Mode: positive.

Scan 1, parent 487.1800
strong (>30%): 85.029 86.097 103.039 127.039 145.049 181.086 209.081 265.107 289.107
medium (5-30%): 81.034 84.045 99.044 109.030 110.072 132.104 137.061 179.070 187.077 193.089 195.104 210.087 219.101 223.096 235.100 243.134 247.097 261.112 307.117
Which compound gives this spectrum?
Mass differences fit C6H12O6 to 307.117. By mass alone: 103.039 C4H7O3+, 99.044 C5H7O2+, 86.097 C5H12N+, 85.029 C4H5O2+, 84.045 C4H6NO+, 81.034 C5H5O+. Commonly read as 84.045 (glutamate or glutamine fragment), though other structures fit. No confident formula. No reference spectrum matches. Observed at 121 s.

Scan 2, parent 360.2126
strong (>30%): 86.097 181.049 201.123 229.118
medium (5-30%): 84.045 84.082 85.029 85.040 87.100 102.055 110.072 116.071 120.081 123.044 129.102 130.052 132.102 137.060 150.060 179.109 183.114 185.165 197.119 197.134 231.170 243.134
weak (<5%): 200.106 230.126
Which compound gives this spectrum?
Ion C16H30N3O6+, likely [M+H]+ of C16H29N3O6; structure open. Confidence 0.79. Observed at 122 s.
Peak assignments: 243.134: C11H19N2O4+ (C5H11NO2 lost); 231.170: C11H23N2O3+ (C5H7NO3 lost); 229.118: C10H17N2O4+ (C6H13NO2 lost); 201.123: C9H17N2O3+ (C7H13NO3 lost); 200.106: C13H14NO+ (C3H16N2O5 lost); 185.165: C10H21N2O+ (C6H9NO5 lost); 183.114: C9H15N2O2+ (C7H15NO4 lost); 181.049: C9H9O4+ (C7H21N3O2 lost); 137.060: C8H9O2+; 132.102: C6H14NO2+; 129.102: C6H13N2O+; 123.044: C7H7O2+; 120.081: C8H10N+; 116.071: C5H10NO2+; 110.072: C5H8N3+; 102.055: C4H8NO2+; 86.097: C5H12N+; 85.040: C3H5N2O+; 85.029: C4H5O2+; 84.045: C4H6NO+
Candidates for C16H29N3O6 [M+H]+, with the chance of each: Leu-Glu-Val, CC(C)CC(N)C(=O)NC(CCC(=O)O)C(=O)NC(C(=O)O)C(C)C, p=0.14; Glu-Ile-Val, CCC(C)C(NC(=O)C(N)CCC(=O)O)C(=O)NC(C(=O)O)C(C)C, p=0.06; Leu-Asp-Leu, CC(C)CC(N)C(=O)NC(CC(=O)O)C(=O)NC(CC(C)C)C(=O)O, p=0.06; Ile-Glu-Val, CCC(C)C(N)C(=O)NC(CCC(=O)O)C(=O)NC(C(=O)O)C(C)C, p=0.06; not listed, p=0.68

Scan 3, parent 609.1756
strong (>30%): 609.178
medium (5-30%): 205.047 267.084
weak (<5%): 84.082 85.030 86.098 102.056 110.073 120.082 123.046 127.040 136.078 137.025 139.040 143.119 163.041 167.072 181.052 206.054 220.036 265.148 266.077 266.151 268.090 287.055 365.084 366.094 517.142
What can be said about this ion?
By mass alone: 139.040 C7H7O3+, 127.040 C6H7O3+. No confident formula. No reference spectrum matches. Observed at 122 s.

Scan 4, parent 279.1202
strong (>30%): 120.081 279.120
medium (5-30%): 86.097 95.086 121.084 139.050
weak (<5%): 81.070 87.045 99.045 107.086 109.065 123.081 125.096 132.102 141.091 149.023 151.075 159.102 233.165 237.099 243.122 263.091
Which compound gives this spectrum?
By mass alone: 120.081 C8H10N+, 95.086 C7H11+, 86.097 C5H12N+. Commonly read as 120.081 (phenylalanine immonium), though other structures fit. No confident formula. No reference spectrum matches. Observed at 123 s.

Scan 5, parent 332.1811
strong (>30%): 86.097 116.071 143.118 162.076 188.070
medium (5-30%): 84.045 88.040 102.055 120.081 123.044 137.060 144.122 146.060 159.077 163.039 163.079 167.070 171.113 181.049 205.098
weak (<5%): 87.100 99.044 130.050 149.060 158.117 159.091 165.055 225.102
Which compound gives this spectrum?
Ion C14H26N3O6+, likely [M+H]+ of C14H25N3O6; structure open. Confidence 0.81. Observed at 123 s.
Peak assignments: 205.098: C11H13N2O2+ (C3H13NO4 lost); 188.070: C11H10NO2+ (C3H16N2O4 lost); 181.049: C9H9O4+ (C5H17N3O2 lost); 171.113: C8H15N2O2+ (C6H11NO4 lost); 167.070: C9H11O3+ (C5H15N3O3 lost); 165.055: C9H9O3+ (C5H17N3O3 lost); 163.039: C9H7O3+ (C5H19N3O3 lost); 162.076: C6H12NO4+ (C8H14N2O2 lost); 159.091: C10H11N2+ (C4H15NO6 lost); 159.077: C6H11N2O3+ (C8H15NO3 lost); 158.117: C8H16NO2+ (C6H10N2O4 lost); 146.060: C9H8NO+ (C5H18N2O5 lost); 143.118: C7H15N2O+ (C7H11NO5 lost); 137.060: C8H9O2+ (C6H17N3O4 lost); 130.050: C5H8NO3+; 123.044: C7H7O2+; 120.081: C8H10N+; 116.071: C5H10NO2+; 102.055: C4H8NO2+; 99.044: C5H7O2+; 88.040: C3H6NO2+; 86.097: C5H12N+; 84.045: C4H6NO+

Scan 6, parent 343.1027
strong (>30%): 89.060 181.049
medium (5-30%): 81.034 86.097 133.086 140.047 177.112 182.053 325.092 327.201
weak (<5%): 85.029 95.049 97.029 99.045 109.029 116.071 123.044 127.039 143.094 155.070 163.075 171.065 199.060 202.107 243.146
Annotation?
Tentatively COc1cc(C(=O)OCC2OC(O)C(O)C(O)C2O)cc(OC)c1O or a related isomer (C15H20O10, [M+H-H2O]+). Confidence 0.51. Observed at 123 s.
Peak assignments: 325.092: C15H17O8+ (H2O lost); 181.049: C9H9O4+ (C6H10O5 lost); 155.070: C8H11O3+ (C7H8O6 lost); 133.086: C6H13O3+; 109.029: C6H5O2+; 89.060: C4H9O2+; 85.029: C4H5O2+; 81.034: C5H5O+
Candidates for C15H20O10 [M+H-H2O]+, with the chance of each: COc1cc(C(=O)OCC2OC(O)C(O)C(O)C2O)cc(OC)c1O, p=0.38; Benzoic acid + 1O, 2MeO, O-Hex, COc1cc(C(=O)OC2OC(CO)C(O)C(O)C2O)cc(OC)c1O, p=0.09; not listed, p=0.53

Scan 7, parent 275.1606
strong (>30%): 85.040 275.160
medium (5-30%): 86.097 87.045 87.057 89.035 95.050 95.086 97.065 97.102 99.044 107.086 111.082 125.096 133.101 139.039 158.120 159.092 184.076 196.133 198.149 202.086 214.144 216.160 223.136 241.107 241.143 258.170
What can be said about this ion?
By mass alone: 133.101 C10H13+, 107.086 C8H11+, 99.044 C5H7O2+, 97.102 C7H13+, 97.065 C6H9O+, 95.086 C7H11+, 95.050 C6H7O+, 87.045 C4H7O2+, 86.097 C5H12N+, 85.040 C3H5N2O+. Tentative formulas, best first: C12H23N2O5+ 0.13. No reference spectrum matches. Observed at 124 s.

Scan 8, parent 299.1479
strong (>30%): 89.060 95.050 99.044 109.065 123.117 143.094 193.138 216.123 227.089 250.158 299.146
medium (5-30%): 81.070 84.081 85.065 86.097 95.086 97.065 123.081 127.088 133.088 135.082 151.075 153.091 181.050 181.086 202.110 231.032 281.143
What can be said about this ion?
Mass differences fit C6H10O4 to 153.091, C6H8O6 to 123.117. By mass alone: 123.117 C9H15+, 109.065 C7H9O+, 99.044 C5H7O2+, 97.065 C6H9O+, 95.086 C7H11+, 95.050 C6H7O+, 89.060 C4H9O2+, 86.097 C5H12N+, 85.065 C5H9O+, 84.081 C5H10N+, 81.070 C6H9+. Commonly read as 89.060 (polyethylene glycol unit), 86.097 (leucine or isoleucine immonium), 84.081 (lysine or pipecolate immonium), though other structures fit. No confident formula. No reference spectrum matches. Observed at 124 s.

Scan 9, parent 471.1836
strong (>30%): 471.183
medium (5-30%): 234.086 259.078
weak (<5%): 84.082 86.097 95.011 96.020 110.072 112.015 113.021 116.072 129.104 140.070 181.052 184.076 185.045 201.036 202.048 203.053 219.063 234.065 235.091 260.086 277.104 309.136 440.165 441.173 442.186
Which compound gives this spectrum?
Mass differences fit CH2O to 441.173. By mass alone: 86.097 C5H12N+. No confident formula. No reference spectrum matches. Observed at 124 s.

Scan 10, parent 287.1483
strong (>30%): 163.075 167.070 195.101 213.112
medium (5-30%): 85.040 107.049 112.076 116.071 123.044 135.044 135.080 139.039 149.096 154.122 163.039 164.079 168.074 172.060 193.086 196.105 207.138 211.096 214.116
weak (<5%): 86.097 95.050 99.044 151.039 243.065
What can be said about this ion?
Ion C14H23O6+, likely [M+H]+ of C14H22O6; structure open. Confidence 0.87. Observed at 125 s.
Peak assignments: 213.112: C11H17O4+ (C3H6O2 lost); 211.096: C11H15O4+ (C3H8O2 lost); 207.138: C13H19O2+ (CH4O4 lost); 195.101: C11H15O3+ (C3H8O3 lost); 193.086: C11H13O3+ (C3H10O3 lost); 167.070: C9H11O3+ (C5H12O3 lost); 149.096: C10H13O+ (C4H10O5 lost); 139.039: C7H7O3+ (C7H16O3 lost); 135.080: C9H11O+ (C5H12O5 lost); 135.044: C8H7O2+ (C6H16O4 lost); 123.044: C7H7O2+ (C7H16O4 lost); 107.049: C7H7O+ (C7H16O5 lost)
Candidates for C14H22O6 [M+H]+, with the chance of each: COc1cc(CCCO)cc(OC)c1OC(CO)CO, p=0.14; not listed, p=0.86

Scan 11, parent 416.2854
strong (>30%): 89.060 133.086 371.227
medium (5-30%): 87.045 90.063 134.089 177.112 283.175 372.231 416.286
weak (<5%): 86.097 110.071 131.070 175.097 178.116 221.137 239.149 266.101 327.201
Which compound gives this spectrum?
Ion C18H42NO9+, likely [M+NH4]+ of C18H38O9; structure open. Confidence 0.84. Observed at 125 s.
Peak assignments: 416.286: C18H42NO9+ (precursor); 371.227: C16H35O9+ (C2H7N lost); 327.201: C14H31O8+ (C4H11NO lost); 283.175: C12H27O7+ (C6H15NO2 lost); 177.112: C8H17O4+; 133.086: C6H13O3+; 89.060: C4H9O2+; 87.045: C4H7O2+
Candidates for C18H38O9 [M+NH4]+, with the chance of each: 3,6,9,12,15,18,21,24-octaoxahexacosan-1-ol, CCOCCOCCOCCOCCOCCOCCOCCOCCO, p=0.41; not listed, p=0.59

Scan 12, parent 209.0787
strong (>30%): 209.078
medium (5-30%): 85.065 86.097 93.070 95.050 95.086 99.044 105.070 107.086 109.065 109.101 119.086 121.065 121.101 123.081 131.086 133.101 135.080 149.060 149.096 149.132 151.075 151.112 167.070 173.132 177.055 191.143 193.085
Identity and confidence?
By mass alone: 109.101 C8H13+, 109.065 C7H9O+, 107.086 C8H11+, 99.044 C5H7O2+, 95.086 C7H11+, 95.050 C6H7O+, 93.070 C7H9+, 85.065 C5H9O+. No confident formula. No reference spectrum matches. Observed at 125 s.

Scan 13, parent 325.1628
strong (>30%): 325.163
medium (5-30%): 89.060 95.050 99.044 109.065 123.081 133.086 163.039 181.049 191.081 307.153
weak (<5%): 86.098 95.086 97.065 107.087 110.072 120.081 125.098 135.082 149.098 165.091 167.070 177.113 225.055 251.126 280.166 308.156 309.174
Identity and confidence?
Mass differences fit H2O to 307.153. By mass alone: 120.081 C8H10N+, 109.065 C7H9O+, 99.044 C5H7O2+, 97.065 C6H9O+, 95.086 C7H11+, 95.050 C6H7O+, 89.060 C4H9O2+. Commonly read as 89.060 (polyethylene glycol unit), though other structures fit. No confident formula. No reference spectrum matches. Observed at 125 s.

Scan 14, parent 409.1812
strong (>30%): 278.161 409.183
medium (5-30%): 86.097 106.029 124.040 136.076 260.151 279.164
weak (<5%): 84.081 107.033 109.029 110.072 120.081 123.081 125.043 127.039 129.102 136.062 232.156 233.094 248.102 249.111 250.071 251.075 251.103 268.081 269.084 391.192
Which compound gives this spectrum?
By mass alone: 136.076 C8H10NO+, 124.040 C6H6NO2+, 86.097 C5H12N+. Commonly read as 136.076 (tyrosine immonium), though other structures fit. No confident formula. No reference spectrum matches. Observed at 126 s.

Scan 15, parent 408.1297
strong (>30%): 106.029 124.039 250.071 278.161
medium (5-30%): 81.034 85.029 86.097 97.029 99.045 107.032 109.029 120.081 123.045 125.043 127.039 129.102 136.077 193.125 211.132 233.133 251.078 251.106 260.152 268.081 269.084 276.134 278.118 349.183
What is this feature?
Ion C19H22NO9+, likely [M+H]+ of C19H21NO9; structure open. Confidence 0.93. Observed at 126 s.
Peak assignments: 278.118: C18H16NO2+ (CH6O7 lost); 268.081: C12H14NO6+ (C7H8O3 lost); 251.106: C17H15O2+ (C2H7NO7 lost); 250.071: C12H12NO5+ (C7H10O4 lost); 233.133: C18H17+ (CH5NO9 lost); 127.039: C6H7O3+; 124.039: C6H6NO2+; 123.045: C7H7O2+; 120.081: C8H10N+; 109.029: C6H5O2+; 106.029: C6H4NO+; 97.029: C5H5O2+; 86.097: C5H12N+; 85.029: C4H5O2+; 81.034: C5H5O+
Candidates for C19H21NO9 [M+H]+, with the chance of each: COc1cc(O)ccc1OC1OC(COC(=O)c2cccnc2)C(O)C(O)C1O (in silico), p=0.07; COc1cc(OC2OC(COC(=O)c3cccnc3)C(O)C(O)C2O)ccc1O (in silico), p=0.03; not listed, p=0.90

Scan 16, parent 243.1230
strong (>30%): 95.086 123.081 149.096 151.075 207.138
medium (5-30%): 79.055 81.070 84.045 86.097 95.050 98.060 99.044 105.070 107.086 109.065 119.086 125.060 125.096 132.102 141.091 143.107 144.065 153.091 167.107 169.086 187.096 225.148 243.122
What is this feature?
Mass differences fit C6H10O5 to 81.070. By mass alone: 119.086 C9H11+, 109.065 C7H9O+, 107.086 C8H11+, 105.070 C8H9+, 99.044 C5H7O2+, 98.060 C5H8NO+, 95.086 C7H11+, 95.050 C6H7O+, 86.097 C5H12N+, 84.045 C4H6NO+, 81.070 C6H9+, 79.055 C6H7+. Commonly read as 86.097 (leucine or isoleucine immonium), though other structures fit. No confident formula. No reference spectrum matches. Observed at 126 s.

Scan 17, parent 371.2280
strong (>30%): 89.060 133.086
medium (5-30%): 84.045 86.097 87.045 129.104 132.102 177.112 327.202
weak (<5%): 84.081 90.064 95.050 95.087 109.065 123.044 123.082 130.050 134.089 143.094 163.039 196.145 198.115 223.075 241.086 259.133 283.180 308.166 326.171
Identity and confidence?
By mass alone: 89.060 C4H9O2+, 87.045 C4H7O2+, 86.097 C5H12N+, 84.045 C4H6NO+. Commonly read as 89.060 (polyethylene glycol unit), 86.097 (leucine or isoleucine immonium), though other structures fit. Tentative formulas, best first: C17H31N4O5+ 0.23. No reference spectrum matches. Observed at 126 s.

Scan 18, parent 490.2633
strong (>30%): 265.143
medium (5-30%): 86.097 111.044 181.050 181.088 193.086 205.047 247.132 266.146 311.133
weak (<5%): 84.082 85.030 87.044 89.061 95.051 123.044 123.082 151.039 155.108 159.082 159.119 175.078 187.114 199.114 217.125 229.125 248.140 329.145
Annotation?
Ion formula probably C23H40NO10+. Confidence 0.81. Observed at 129 s.
Peak assignments: 311.133: C12H23O9+ (C11H17NO lost); 265.143: C15H21O4+; 247.132: C15H19O3+; 193.086: C11H13O3+; 181.088: C13H11N+•; 181.050: C9H9O4+; 151.039: C8H7O3+; 123.044: C7H7O2+; 111.044: C6H7O2+; 87.044: C4H7O2+

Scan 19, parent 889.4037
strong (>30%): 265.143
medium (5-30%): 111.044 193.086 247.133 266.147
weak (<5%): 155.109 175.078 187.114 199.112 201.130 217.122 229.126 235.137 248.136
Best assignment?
Ion formula probably C42H65O20+. Confidence 0.68. Observed at 130 s.
Peak assignments: 265.143: C15H21O4+; 247.133: C15H19O3+; 217.122: C14H17O2+; 193.086: C11H13O3+; 111.044: C6H7O2+

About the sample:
Species: Homo sapiens
MS platform: Q Exactive
Material: skin swab
Dataset: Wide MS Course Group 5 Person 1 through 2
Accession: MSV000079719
